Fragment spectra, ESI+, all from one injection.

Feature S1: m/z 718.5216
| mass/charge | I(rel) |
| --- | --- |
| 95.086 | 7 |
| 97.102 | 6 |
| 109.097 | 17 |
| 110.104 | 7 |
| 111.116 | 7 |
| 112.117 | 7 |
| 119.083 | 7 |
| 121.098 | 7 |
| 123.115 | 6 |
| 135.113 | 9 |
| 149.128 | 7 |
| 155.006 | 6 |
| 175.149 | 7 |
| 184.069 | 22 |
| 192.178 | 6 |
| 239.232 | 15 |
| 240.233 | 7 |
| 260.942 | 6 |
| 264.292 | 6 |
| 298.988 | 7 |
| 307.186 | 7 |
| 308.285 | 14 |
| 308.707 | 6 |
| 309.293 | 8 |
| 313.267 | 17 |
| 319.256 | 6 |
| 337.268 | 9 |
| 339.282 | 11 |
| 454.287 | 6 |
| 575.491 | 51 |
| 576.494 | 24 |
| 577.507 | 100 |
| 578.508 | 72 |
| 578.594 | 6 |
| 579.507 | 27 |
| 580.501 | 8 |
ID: Precursor loses C2H8NO4P to 577.507. Low-mass fragments fit 111.116 C8H15+, 97.102 C7H13+, 95.086 C7H11+. Retention time: 13.5 min.

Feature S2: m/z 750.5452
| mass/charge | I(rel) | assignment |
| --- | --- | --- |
| 95.085 | 6 | C7H11+ |
| 105.070 | 5 | C8H9+ |
| 107.085 | 5 | C8H11+ |
| 109.101 | 4 | C8H13+ |
| 119.086 | 9 | C9H11+ |
| 121.102 | 8 | C9H13+ |
| 129.055 | 6 | C6H9O3+ |
| 131.085 | 9 | C10H11+ |
| 133.102 | 8 | C10H13+ |
| 135.117 | 4 |  |
| 137.133 | 4 |  |
| 145.101 | 4 | C11H13+ |
| 147.117 | 7 | C11H15+ |
| 149.133 | 5 | C11H17+ |
| 157.104 | 4 |  |
| 161.132 | 4 | C12H17+ |
| 175.150 | 5 |  |
| 185.133 | 4 | C14H17+ |
| 189.165 | 3 |  |
| 203.180 | 18 | C15H23+ |
| 269.228 | 8 | C20H29+ |
| 292.301 | 12 | C20H38N+ |
| 293.303 | 4 |  |
| 305.286 | 7 | C21H37O+ |
| 310.310 | 4 |  |
| 330.281 | 7 | C22H36NO+ |
| 361.276 | 100 |  |
| 362.278 | 31 |  |
| 363.283 | 10 |  |
| 387.289 | 12 | C25H39O3+ |
| 390.280 | 28 |  |
| 391.278 | 8 |  |
| 464.319 | 6 |  |
| 609.524 | 11 | C41H69O3+ (C2H8NO4P lost) |
| 610.530 | 4 |  |
| 611.537 | 7 | C41H71O3+ (C2H6NO4P lost) |
ID: C43H77NO7P+; most likely C43H76NO7P as [M+H]+. No structure assigned. Likely class: Glycerophospholipids. A better scan would help confirm this. Confidence 0.83. Retention time: 13.6 min.

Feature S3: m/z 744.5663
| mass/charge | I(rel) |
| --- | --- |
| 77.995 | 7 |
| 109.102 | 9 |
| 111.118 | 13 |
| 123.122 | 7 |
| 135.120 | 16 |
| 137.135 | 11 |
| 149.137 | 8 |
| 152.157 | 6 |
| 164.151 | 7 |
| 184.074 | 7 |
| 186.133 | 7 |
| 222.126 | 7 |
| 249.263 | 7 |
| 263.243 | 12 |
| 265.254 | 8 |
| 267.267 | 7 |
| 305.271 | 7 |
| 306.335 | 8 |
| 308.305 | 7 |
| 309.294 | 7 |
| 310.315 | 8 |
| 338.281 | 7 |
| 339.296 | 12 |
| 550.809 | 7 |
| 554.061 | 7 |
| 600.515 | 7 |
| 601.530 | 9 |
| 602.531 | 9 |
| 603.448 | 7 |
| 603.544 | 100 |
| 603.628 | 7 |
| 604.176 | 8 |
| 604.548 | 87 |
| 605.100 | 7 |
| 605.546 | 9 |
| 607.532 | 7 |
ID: Precursor loses C2H8NO4P to 603.544. Low-mass fragments fit 111.118 C8H15+, 109.102 C8H13+. Retention time: 13.7 min.

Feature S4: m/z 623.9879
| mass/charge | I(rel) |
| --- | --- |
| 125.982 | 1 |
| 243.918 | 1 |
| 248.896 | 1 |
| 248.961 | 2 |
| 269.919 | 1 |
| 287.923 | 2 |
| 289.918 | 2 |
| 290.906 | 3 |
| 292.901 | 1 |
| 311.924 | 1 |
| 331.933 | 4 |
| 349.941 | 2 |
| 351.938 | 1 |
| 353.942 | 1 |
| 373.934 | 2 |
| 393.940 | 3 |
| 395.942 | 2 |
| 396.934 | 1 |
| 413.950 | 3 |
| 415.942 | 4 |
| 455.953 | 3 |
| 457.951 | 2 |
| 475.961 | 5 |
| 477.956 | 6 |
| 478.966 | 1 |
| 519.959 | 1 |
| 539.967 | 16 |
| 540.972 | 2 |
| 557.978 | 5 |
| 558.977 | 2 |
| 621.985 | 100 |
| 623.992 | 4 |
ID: Likely inorganic or metal-containing ion. Confidence 0.80. Retention time: 14.2 min.

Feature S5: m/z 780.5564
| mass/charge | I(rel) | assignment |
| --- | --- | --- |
| 109.103 | 4 |  |
| 125.000 | 4 | C2H6O4P+ |
| 135.117 | 3 |  |
| 137.137 | 3 |  |
| 140.069 | 3 |  |
| 146.983 | 100 | C4H4O4P+ |
| 147.017 | 4 |  |
| 158.963 | 6 |  |
| 163.938 | 3 |  |
| 164.995 | 5 | C4H6O5P+ |
| 184.075 | 92 | C12H10NO+ |
| 185.091 | 3 |  |
| 226.952 | 14 |  |
| 319.971 | 3 |  |
| 362.931 | 3 |  |
| 387.295 | 7 |  |
| 388.299 | 5 |  |
| 441.240 | 3 |  |
| 465.242 | 5 |  |
| 467.254 | 3 |  |
| 478.337 | 3 |  |
| 500.317 | 3 |  |
| 503.339 | 5 |  |
| 575.506 | 19 | C37H67O4+ |
| 576.507 | 11 |  |
| 577.509 | 5 |  |
| 597.489 | 47 |  |
| 597.652 | 3 |  |
| 598.491 | 28 |  |
| 599.500 | 9 |  |
| 721.485 | 42 | C41H70O8P+ (C3H9N lost) |
| 721.575 | 3 |  |
| 722.489 | 14 |  |
| 723.495 | 8 | C41H72O8P+ (C3H7N lost) |
| 724.506 | 3 |  |
| 780.558 | 68 | C44H79NO8P+ precursor |
ID: A weak lead: PC 36:5, C44H78NO8P, [M+H]+. Confidence 0.57. Retention time: 16.2 min.

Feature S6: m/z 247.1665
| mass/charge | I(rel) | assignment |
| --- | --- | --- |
| 107.061 | 7 | C6H7N2+ (C6H12N4 lost) |
| 124.087 | 100 | C6H10N3+ (C6H9N3 lost) |
| 125.089 | 8 |  |
| 148.086 | 28 | C8H10N3+ (C4H9N3 lost) |
| 149.089 | 3 |  |
| 165.113 | 11 | C8H13N4+ (C4H6N2 lost) |
| 189.114 | 3 |  |
| 206.140 | 2 |  |
ID: Tentative composition C12H19N6+. Confidence 0.74. Retention time: 16.2 min.

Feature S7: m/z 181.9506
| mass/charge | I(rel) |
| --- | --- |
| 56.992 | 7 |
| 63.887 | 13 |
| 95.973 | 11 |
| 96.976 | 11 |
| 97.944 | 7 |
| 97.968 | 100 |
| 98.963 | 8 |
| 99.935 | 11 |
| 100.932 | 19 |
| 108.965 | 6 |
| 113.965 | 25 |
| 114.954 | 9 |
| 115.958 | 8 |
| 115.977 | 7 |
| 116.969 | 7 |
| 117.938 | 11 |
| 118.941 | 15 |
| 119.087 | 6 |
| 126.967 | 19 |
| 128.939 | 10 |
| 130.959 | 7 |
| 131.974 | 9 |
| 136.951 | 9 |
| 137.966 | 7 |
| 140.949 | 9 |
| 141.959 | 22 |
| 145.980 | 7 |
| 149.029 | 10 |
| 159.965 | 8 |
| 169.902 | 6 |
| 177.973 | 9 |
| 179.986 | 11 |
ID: Likely inorganic or metal-containing ion. Confidence 0.80. Retention time: 16.5 min.

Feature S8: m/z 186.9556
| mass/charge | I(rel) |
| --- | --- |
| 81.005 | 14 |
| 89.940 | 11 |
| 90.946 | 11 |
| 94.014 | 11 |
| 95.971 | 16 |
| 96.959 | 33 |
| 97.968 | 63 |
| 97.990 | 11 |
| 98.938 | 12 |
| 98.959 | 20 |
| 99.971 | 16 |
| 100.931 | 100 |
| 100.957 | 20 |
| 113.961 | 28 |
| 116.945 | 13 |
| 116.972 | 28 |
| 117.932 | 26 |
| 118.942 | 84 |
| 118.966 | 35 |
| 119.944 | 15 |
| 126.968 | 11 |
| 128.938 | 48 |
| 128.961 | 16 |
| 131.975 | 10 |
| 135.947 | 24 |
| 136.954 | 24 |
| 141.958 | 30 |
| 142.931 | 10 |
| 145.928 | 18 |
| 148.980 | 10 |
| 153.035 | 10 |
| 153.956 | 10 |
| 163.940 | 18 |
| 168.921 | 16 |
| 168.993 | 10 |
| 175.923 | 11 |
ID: Likely inorganic or metal-containing ion. A better scan would help confirm this. Confidence 0.78. Retention time: 17.0 min.

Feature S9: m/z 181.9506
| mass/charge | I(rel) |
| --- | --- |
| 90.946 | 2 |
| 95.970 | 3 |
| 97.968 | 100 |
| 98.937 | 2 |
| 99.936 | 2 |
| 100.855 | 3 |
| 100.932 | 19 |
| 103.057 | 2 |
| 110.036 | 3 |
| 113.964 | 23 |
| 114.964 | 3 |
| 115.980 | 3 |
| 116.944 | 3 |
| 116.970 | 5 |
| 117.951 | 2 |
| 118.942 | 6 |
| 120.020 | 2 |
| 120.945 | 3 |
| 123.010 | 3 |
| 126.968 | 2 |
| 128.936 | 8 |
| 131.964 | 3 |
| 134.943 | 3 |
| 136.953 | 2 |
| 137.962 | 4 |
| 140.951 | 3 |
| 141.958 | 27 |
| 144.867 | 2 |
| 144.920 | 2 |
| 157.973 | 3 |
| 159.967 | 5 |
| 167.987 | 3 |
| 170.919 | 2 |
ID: Likely inorganic or metal-containing ion. Confidence 0.80. Retention time: 17.0 min.

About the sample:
Species: Homo sapiens
Instrument: maXis
Preparation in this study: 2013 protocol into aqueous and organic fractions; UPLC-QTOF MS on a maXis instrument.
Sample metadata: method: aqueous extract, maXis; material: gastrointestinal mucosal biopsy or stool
Dataset: Human dataset
Tags: Human, Gastrointestinal tract
